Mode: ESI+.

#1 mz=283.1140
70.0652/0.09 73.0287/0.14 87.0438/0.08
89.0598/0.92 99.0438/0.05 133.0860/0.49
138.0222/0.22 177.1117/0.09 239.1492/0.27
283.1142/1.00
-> Main product ions: 177.1117 C8H17O4+, 133.0860 C6H13O3+, 99.0438 C5H7O2+, 89.0598 C4H9O2+, 87.0438 C4H7O2+, 73.0287 C3H5O2+. Best ion formula, uncertain: C12H20NaO6+. Confidence 0.52. tR 0.5 min.

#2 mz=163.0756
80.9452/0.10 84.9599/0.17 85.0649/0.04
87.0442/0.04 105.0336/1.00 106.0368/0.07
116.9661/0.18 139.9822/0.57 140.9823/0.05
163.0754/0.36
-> Composition C10H11O2+; not identified further. May be an in-source fragment. tR 0.5 min.

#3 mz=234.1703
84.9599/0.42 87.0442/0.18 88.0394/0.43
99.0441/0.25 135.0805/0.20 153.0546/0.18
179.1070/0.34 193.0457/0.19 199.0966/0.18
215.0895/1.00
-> Assigned ions: 135.0805 C9H11O+, 99.0441 C5H7O2+, 87.0442 C4H7O2+. Best ion formula, uncertain: C11H24NO4+. tR 0.6 min.

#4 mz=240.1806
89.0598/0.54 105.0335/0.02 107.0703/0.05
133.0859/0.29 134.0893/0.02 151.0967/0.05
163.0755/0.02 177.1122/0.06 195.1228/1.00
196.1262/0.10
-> Fragments: 195.1228 C8H19O5+, 177.1122 C8H17O4+, 107.0703 C4H11O3+, 89.0598 C4H9O2+. [M+NH4]+ of C10H22O5, probably 3,6,9,12-Tetraoxatetradecan-1-ol, CCOCCOCCOCCOCCO. Class: Organooxygen compounds. Confidence 0.73. tR 0.6 min.
Ranked candidates for C10H22O5 [M+NH4]+: 0.73 3,6,9,12-Tetraoxatetradecan-1-ol, CCOCCOCCOCCOCCO; 0.27 none of these

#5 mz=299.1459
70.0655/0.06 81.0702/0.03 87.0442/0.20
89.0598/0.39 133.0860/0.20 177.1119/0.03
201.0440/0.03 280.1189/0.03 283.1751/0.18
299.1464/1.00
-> Fragments with one fitting formula: 133.0860 C6H13O3+, 89.0598 C4H9O2+, 87.0442 C4H7O2+, 81.0702 C6H9+, 70.0655 C4H8N+. tR 0.6 min.

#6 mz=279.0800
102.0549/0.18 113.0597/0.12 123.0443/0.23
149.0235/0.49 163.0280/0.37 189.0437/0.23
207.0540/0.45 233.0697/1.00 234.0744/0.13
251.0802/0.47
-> Best ion formula, uncertain: C13H15N2O3S+. The call may need more than this one scan. tR 0.6 min.

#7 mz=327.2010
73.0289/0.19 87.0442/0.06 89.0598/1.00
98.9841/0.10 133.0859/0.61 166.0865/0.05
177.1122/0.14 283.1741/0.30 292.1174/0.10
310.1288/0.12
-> Main product ions: 283.1741 C12H27O7+, 133.0859 C6H13O3+, 89.0598 C4H9O2+, 73.0289 C3H5O2+. Tentatively heptaethylene glycol, OCCOCCOCCOCCOCCOCCOCCO (C14H30O8, [M+H]+). Class: Organooxygen compounds. Confidence 0.58. tR 0.6 min.
Ranked candidates for C14H30O8 [M+H]+: 0.58 heptaethylene glycol, OCCOCCOCCOCCOCCOCCOCCO; 0.42 none of these

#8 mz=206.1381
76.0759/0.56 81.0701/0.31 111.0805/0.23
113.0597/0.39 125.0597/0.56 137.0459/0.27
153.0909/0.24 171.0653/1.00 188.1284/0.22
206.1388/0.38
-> Fragments: 153.0909 C9H13O2+, 125.0597 C7H9O2+, 113.0597 C6H9O2+, 111.0805 C7H11O+, 81.0701 C6H9+, 76.0759 C3H10NO+. Composition C9H20NO4+; not identified further. Confidence 1.00. tR 0.6 min.

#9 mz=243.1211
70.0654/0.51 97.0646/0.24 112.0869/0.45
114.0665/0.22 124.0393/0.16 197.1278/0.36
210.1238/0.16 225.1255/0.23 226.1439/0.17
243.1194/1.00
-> Fragments with one fitting formula: 112.0869 C5H10N3+, 70.0654 C4H8N+. tR 0.6 min.

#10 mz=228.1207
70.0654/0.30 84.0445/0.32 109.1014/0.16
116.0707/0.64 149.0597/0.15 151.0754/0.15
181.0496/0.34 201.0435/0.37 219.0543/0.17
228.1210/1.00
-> Best ion formula, uncertain: C9H19NNaO4+. A better scan would help confirm this. Confidence 0.71. tR 0.6 min.

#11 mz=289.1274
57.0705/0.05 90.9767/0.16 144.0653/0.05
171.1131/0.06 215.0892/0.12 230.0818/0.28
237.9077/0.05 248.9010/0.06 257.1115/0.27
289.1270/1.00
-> Fragments with one fitting formula: 171.1131 C8H15N2O2+, 144.0653 C6H10NO3+, 57.0705 C4H9+. tR 0.6 min.

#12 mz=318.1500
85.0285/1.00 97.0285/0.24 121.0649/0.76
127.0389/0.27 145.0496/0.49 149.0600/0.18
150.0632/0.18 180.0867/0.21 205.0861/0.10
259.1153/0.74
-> Fragments with one fitting formula: 127.0389 C6H7O3+, 121.0649 C8H9O+, 97.0285 C5H5O2+, 85.0285 C4H5O2+. tR 0.6 min.

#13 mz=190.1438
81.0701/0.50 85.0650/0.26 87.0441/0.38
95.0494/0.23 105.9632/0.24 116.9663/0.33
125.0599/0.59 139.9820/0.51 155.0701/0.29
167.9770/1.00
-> Fragments: 95.0494 C6H7O+, 87.0441 C4H7O2+, 85.0650 C5H9O+, 81.0701 C6H9+. Ion C9H20NO3+, likely [M+NH4]+ of C9H16O3; structure open. Much of the strong signal is not assigned to this ion. tR 0.6 min.

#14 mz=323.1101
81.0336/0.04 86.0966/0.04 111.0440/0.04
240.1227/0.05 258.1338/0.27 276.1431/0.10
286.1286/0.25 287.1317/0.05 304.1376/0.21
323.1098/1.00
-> Fragments with one fitting formula: 111.0440 C6H7O2+, 86.0966 C5H12N+, 81.0336 C5H5O+. tR 0.6 min.

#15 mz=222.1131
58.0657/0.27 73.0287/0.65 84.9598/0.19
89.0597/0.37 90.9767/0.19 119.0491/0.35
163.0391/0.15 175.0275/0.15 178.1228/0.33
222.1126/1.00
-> Fragments: 178.1228 C11H16NO+, 163.0391 C9H7O3+, 119.0491 C8H7O+, 73.0287 C3H5O2+, 58.0657 C3H8N+. Best ion formula, uncertain: C12H16NO3+. Confidence 0.61. tR 0.6 min.

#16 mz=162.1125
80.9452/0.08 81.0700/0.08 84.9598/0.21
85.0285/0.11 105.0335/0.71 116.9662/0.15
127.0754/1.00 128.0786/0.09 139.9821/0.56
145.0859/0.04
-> Fragments: 145.0859 C7H13O3+, 127.0754 C7H11O2+, 85.0285 C4H5O2+, 81.0700 C6H9+. Ion C7H16NO3+, likely [M+NH4]+ of C7H12O3; structure open. Much of the strong signal is not assigned to this ion. tR 0.6 min.

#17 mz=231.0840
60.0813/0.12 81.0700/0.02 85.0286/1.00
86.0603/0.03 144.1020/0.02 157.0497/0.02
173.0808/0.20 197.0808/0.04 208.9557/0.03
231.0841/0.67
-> Ion C8H16NaO6+, likely [M+Na]+ of C8H16O6; structure open. A better scan would help confirm this. Confidence 0.85. tR 0.6 min.

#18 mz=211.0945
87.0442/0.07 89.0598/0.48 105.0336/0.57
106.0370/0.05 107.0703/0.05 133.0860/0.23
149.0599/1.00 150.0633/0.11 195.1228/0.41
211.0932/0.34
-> Best ion formula, uncertain: C9H16NaO4+. This ion alone may not settle the call. tR 0.6 min.

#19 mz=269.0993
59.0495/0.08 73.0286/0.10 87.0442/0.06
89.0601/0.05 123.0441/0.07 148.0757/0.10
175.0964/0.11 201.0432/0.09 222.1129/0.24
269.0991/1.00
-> Best ion formula, uncertain: C11H18NaO6+. A better scan would help confirm this. tR 0.6 min.

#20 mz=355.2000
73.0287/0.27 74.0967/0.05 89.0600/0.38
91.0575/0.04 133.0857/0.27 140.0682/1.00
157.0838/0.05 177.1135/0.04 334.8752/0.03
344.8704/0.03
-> Fragments with one fitting formula: 89.0600 C4H9O2+, 74.0967 C4H12N+, 73.0287 C3H5O2+. tR 0.7 min.

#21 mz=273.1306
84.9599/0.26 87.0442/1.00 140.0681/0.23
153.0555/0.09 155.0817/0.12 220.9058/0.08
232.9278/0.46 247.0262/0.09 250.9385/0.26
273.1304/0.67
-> Composition C11H22NaO6+; not identified further. A better scan would help confirm this. tR 0.7 min.

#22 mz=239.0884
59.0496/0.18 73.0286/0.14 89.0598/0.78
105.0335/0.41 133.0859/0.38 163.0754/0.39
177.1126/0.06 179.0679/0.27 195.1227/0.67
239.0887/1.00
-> Best ion formula, uncertain: C10H16NaO5+. A better scan would help confirm this. Confidence 0.69. tR 0.7 min.

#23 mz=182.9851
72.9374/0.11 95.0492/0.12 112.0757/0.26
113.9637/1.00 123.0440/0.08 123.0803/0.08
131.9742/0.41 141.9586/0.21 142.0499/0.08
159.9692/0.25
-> Probably not a sample metabolite as such: iron adduct ion, FeC5H7N2O2+. A better scan would help confirm this. Confidence 0.92. tR 0.7 min.

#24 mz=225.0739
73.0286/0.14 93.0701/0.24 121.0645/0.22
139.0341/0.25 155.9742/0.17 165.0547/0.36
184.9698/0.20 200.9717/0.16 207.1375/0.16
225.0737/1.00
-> Fragments with one fitting formula: 93.0701 C7H9+, 73.0286 C3H5O2+. tR 0.7 min.

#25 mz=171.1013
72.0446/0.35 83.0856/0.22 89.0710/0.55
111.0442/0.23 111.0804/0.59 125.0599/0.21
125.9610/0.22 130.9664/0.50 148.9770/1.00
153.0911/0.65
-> Fragment formulas: 153.0911 C9H13O2+, 125.0599 C7H9O2+, 111.0804 C7H11O+, 111.0442 C6H7O2+, 83.0856 C6H11+. Ion C9H15O3+, likely [M+H]+ of C9H14O3; structure open. tR 0.7 min.

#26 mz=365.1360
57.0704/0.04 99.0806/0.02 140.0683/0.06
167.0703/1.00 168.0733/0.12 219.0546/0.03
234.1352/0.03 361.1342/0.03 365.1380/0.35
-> Best ion formula, uncertain: C20H22NaO5+. A better scan would help confirm this. Confidence 0.77. tR 0.7 min.

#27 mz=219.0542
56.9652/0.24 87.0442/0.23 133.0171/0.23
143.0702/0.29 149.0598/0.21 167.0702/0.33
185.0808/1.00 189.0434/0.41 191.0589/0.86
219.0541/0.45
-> Probably not a sample metabolite as such: calcium adduct ion, CaC7H15O5+. A better scan would help confirm this. Confidence 0.95. tR 0.7 min.

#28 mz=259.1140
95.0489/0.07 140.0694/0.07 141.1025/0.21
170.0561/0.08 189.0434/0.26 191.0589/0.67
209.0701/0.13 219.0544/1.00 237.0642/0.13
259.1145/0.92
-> No annotation. tR 0.7 min.

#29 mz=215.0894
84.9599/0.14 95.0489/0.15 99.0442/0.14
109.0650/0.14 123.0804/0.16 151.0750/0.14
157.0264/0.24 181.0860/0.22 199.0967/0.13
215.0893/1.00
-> Unassigned. tR 0.7 min.

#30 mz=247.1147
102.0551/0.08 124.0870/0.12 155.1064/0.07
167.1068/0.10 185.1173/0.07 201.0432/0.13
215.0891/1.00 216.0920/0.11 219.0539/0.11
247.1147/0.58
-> Best ion formula, uncertain: C9H20NaO6+. A better scan would help confirm this. Confidence 0.77. tR 0.7 min.

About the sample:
Organism: Homo sapiens
Instrument: Q Exactive
Run details: extract: ethanol-water (9:1); time: day 1; method: C18 reverse phase, positive ESI, Q Exactive; material: oral cavity swab
